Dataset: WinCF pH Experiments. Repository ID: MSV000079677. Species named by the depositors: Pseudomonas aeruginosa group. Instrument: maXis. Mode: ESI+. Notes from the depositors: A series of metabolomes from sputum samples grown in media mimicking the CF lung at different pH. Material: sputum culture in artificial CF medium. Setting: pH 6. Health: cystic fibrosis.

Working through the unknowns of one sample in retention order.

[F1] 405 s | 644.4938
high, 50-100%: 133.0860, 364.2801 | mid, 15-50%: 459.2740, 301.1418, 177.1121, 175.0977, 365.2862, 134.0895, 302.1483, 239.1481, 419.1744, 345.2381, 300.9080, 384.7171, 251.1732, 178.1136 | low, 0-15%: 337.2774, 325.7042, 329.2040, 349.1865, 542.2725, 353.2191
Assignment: C32H70NO11+; most likely C32H66O11 as [M+NH4]+. No structure assigned.

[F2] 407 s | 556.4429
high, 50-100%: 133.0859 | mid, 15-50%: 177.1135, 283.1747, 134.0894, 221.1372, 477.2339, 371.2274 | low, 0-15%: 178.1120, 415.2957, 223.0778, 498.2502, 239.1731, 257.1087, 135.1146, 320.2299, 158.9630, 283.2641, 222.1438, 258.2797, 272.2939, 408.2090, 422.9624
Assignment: Tentative composition C28H62NO9+. Likely class: Organooxygen compounds. (p = 0.90).
Peak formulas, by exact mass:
  371.2274 = C16H35O9+ (C12H27N lost)
  283.2641 = C18H35O2+
  283.1747 = C12H27O7+
  272.2939 = C17H38NO+
  258.2797 = C16H36NO+
  221.1372 = C10H21O5+
  177.1135 = C11H15NO+•
  133.0859 = C6H13O3+

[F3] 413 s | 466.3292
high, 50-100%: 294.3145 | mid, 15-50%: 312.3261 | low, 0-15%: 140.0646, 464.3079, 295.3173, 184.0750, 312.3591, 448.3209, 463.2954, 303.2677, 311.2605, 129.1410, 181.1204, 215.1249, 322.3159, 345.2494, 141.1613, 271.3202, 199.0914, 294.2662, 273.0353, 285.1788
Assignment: Likely the lipid LPE O-18:1 (C23H48NO6P, [M+H]+). (p = 0.75).
Peak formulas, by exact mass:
  448.3209 = C23H47NO5P+ (H2O lost)
  312.3261 = C20H42NO+ (C3H7O5P lost)
  303.2677 = C21H35O+ (C2H14NO5P lost)
  294.3145 = C20H40N+ (C3H9O6P lost)

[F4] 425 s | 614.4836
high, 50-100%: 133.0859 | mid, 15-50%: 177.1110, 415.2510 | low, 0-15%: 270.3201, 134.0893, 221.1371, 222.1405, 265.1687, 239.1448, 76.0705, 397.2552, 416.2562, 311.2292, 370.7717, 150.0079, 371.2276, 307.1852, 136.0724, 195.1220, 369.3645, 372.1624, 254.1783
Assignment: C31H68NO10+; most likely C31H64O10 as [M+NH4]+. No structure assigned. Likely class: Organooxygen compounds. (p = 0.75).
Candidates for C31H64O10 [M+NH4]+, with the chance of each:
  CCCCCCCCCCCCCOCCOCCOCCOCCOCCOCCOCCOCCOCCO 0.20
  CC(C)CCCCCCCCCCOCCOCCOCCOCCOCCOCCOCCOCCOCCO 0.04
  none of these 0.76
Peak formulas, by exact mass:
  415.2510 = C18H39O10+ (C13H29N lost)
  371.2276 = C16H35O9+
  221.1371 = C10H21O5+
  195.1220 = C8H19O5+
  177.1110 = C8H17O4+
  133.0859 = C6H13O3+

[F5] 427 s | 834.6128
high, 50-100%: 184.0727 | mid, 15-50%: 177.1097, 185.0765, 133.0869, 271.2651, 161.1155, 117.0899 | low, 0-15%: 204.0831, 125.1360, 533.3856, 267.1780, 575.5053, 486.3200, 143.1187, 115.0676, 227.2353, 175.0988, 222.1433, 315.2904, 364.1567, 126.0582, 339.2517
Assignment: Tentative composition C47H90KNO6P+. This ion alone may not settle the call.

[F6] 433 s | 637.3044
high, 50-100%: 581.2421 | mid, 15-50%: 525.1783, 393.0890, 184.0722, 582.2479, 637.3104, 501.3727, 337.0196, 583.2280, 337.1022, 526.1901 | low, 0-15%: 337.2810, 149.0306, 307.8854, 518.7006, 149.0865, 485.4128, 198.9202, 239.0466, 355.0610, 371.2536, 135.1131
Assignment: Losses from the precursor: C4H8 to 581.2421.

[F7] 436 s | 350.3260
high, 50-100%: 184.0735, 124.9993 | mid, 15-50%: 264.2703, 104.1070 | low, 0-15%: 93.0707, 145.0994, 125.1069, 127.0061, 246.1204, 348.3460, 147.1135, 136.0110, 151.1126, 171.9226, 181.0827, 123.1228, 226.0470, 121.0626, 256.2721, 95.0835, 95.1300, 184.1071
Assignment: Low-mass fragments fit 125.1069 C7H13N2+, 104.1070 C5H14NO+, 93.0707 C7H9+. Often a marker: 104.1070 (choline); isomers are possible.

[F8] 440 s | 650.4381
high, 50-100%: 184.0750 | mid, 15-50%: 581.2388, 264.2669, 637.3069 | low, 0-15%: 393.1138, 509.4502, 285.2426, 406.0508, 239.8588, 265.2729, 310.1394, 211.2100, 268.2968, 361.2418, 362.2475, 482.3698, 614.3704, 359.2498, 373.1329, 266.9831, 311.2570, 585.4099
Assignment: Likely the lipid PC 25:1;O (C33H64NO9P, [M+H]+). (p = 0.75).
Peak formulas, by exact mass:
  585.4099 = C29H62O9P+ (C4H3N lost)
  362.2475 = C18H37NO4P+
  311.2570 = C19H35O3+
  310.1394 = C12H25NO6P+
  285.2426 = C17H33O3+
  264.2669 = C18H34N+
  184.0750 = C12H10NO+

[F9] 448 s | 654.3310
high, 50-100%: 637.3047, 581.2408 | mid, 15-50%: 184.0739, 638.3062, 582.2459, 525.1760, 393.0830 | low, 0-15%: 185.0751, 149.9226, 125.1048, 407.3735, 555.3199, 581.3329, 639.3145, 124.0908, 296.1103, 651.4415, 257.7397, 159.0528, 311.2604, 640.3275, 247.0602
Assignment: Tentative composition C33H54NO8P2+. This spectrum alone may not be enough to confirm it. (p = 0.55).
Peak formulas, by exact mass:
  637.3047 = C33H51O8P2+ (NH3 lost)
  581.2408 = C29H43O8P2+ (C4H11N lost)
  555.3199 = C33H48O5P+ (H6NO3P lost)
  525.1760 = C25H35O8P2+ (C8H19N lost)
  247.0602 = C13H11O5+
  184.0739 = C5H15NO4P+

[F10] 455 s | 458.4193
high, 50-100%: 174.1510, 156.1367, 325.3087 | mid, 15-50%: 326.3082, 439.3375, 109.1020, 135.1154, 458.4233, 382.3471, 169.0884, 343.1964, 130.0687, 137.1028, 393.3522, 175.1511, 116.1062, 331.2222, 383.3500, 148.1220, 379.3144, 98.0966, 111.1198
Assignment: Tentative composition C27H56NO4+. A better scan would help confirm this.

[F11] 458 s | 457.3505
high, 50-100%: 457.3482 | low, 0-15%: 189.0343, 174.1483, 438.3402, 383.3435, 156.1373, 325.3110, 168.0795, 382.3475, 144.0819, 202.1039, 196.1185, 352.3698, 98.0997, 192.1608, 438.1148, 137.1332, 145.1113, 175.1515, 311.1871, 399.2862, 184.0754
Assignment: Low-mass fragments fit 137.1332 C10H17+.

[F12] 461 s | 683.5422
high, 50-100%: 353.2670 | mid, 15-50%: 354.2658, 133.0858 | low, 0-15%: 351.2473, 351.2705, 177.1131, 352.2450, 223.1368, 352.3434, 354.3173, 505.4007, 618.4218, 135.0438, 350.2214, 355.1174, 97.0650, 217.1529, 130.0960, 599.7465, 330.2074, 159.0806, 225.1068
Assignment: The ion is C38H76NaO8+. A better scan would help confirm this. (p = 0.90).
Peak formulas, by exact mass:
  159.0806 = C11H11O+
  135.0438 = C8H7O2+
  97.0650 = C6H9O+

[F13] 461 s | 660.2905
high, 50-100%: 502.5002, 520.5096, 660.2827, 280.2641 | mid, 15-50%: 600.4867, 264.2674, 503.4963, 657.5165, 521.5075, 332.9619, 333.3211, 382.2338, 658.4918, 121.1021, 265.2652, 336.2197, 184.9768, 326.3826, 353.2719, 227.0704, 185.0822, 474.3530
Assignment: Tentative composition C38H43N3NaO4S+. A better scan would help confirm this.

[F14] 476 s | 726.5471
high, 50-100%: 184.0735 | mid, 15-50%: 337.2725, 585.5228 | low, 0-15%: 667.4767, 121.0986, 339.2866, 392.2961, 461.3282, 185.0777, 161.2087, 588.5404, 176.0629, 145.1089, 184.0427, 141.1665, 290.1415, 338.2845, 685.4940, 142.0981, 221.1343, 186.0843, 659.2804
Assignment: Tentative composition C41H77NO7P+. A better scan would help confirm this. (p = 0.75).
Peak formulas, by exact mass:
  585.5228 = C39H69O3+ (C2H8NO4P lost)
  392.2961 = C27H38NO+
  338.2845 = C24H36N+
  337.2725 = C21H37O3+
  184.0735 = C5H15NO4P+

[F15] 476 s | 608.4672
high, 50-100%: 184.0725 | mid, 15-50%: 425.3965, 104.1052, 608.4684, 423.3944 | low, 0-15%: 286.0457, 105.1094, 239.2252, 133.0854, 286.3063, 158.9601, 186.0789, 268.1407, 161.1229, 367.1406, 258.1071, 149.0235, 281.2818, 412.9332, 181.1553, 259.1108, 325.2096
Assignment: C32H67NO7P+; most likely C32H66NO7P as [M+H]+. No structure assigned.

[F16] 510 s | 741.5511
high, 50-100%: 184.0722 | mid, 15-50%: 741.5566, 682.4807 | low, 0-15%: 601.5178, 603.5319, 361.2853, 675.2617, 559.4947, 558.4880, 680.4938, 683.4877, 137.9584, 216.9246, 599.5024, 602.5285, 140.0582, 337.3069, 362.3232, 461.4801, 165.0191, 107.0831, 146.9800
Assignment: A weak lead: SM 36:4;O3, C41H77N2O7P, [M+H]+. A better scan would help confirm this. (p = 0.67).
Peak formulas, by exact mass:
  741.5566 = C41H78N2O7P+ (precursor)
  682.4807 = C38H69NO7P+ (C3H9N lost)
  602.5285 = C35H73NO4P+ (C6H5NO3 lost)
  558.4880 = C36H64NO3+ (C5H14NO4P lost)
  461.4801 = C31H61N2+
  184.0722 = C5H15NO4P+
  165.0191 = C8H5O4+
  137.9584 = CHNO5P+

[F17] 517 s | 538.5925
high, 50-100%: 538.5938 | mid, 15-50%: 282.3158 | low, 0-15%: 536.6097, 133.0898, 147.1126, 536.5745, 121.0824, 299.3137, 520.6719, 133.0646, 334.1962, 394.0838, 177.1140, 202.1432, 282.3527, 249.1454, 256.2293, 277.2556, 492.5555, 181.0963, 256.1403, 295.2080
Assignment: Tentative composition C36H76NO+.

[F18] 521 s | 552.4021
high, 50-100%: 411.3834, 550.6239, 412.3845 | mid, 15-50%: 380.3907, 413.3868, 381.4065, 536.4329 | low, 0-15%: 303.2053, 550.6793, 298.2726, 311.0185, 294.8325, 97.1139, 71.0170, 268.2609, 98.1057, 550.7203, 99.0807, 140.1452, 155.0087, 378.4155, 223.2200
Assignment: A weak lead: PE O-23:0, C28H58NO7P, [M+H]+.

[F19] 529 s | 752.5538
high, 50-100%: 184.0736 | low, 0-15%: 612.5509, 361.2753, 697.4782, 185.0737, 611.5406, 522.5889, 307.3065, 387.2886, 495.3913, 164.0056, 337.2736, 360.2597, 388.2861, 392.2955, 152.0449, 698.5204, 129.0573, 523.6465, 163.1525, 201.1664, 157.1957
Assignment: Tentative composition C43H79NO7P+. A better scan would help confirm this. (p = 0.77).
Peak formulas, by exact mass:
  612.5509 = C37H75NO3P+ (C6H4O4 lost)
  611.5406 = C41H71O3+ (C2H8NO4P lost)
  392.2955 = C27H38NO+
  388.2861 = C24H38NO3+
  387.2886 = C25H39O3+
  337.2736 = C21H37O3+
  184.0736 = C5H15NO4P+
  157.1957 = C11H25+

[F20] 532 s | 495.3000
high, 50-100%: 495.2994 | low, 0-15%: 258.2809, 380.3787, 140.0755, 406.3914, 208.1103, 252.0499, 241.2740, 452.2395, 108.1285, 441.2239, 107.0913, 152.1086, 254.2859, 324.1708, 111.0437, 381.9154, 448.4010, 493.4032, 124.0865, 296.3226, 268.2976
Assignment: The ion is C29H45NaO3P+. This ion alone may not settle the call.

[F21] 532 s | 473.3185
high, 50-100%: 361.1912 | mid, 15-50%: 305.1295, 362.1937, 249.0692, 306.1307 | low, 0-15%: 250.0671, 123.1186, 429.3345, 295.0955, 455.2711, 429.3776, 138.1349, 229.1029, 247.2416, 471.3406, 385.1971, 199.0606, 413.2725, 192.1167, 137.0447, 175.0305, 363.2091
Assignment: C29H46O3P+; most likely C29H45O3P as [M+H]+. No structure assigned. Likely class: Benzene and substituted derivatives. A better scan would help confirm this. (p = 0.85).
Candidates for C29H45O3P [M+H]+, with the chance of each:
  CC(C)(C)c1ccc(OP(C)(=O)Oc2ccc(C(C)(C)C)cc2C(C)(C)C)c(C(C)(C)C)c1 0.20
  bis(2,4-ditert-butylphenyl) methyl phosphite, COP(Oc1ccc(C(C)(C)C)cc1C(C)(C)C)Oc1ccc(C(C)(C)C)cc1C(C)(C)C 0.11
  Cc1cc(C(C)(C)C)c(OP(O)Oc2ccc(C(C)(C)C)cc2C(C)(C)C)c(C(C)(C)C)c1 0.09
  none of these 0.60
Peak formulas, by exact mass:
  363.2091 = C21H32O3P+ (C8H14 lost)
  361.1912 = C21H30O3P+ (C8H16 lost)
  305.1295 = C17H22O3P+ (C12H24 lost)
  247.2416 = C18H31+

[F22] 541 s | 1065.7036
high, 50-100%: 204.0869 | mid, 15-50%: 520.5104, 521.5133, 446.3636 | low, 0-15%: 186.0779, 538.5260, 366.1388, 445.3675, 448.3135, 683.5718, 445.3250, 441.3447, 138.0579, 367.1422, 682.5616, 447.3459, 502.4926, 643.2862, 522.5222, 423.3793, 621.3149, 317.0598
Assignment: C54H101N2O18+; most likely C54H100N2O18 as [M+H]+. No structure assigned. Likely class: Sphingolipids. (p = 0.83).
Candidates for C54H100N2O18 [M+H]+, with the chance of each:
  GA2 d18:1/16:0, CCCCCCCCCCCCCC=CC(O)C(COC1OC(CO)C(OC2OC(CO)C(OC3OC(CO)C(O)C(O)C3NC(C)=O)C(O)C2O)C(O)C1O)NC(=O)CCCCCCCCCCCCCCC 0.15
  CCCCCCCCCCCCCC=CC(O)C(COC1OC(CO)C(OC2OC(CO)C(O)C(OC3OC(CO)C(O)C(O)C3NC(C)=O)C2O)C(O)C1O)NC(=O)CCCCCCCCCCCCCCC 0.14
  GA2 d18:0/16:1, CCCCCCCCCC=CCCCCC(=O)NC(COC1OC(CO)C(OC2OC(CO)C(OC3OC(CO)C(O)C(O)C3NC(C)=O)C(O)C2O)C(O)C1O)C(O)CCCCCCCCCCCCCCC 0.12
  GA2 d20:1/14:0, CCCCCCCCCCCCCCCC=CC(O)C(COC1OC(CO)C(OC2OC(CO)C(OC3OC(CO)C(O)C(O)C3NC(C)=O)C(O)C2O)C(O)C1O)NC(=O)CCCCCCCCCCCCC 0.07
  none of these 0.52
Peak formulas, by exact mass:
  682.5616 = C40H76NO7+
  621.3149 = C29H49O14+
  447.3459 = C28H47O4+
  446.3636 = C28H48NO3+
  445.3675 = C29H49O3+
  445.3250 = C23H45N2O6+
  367.1422 = C24H19N2O2+
  366.1388 = C14H24NO10+
  204.0869 = C8H14NO5+
  186.0779 = C11H10N2O+•
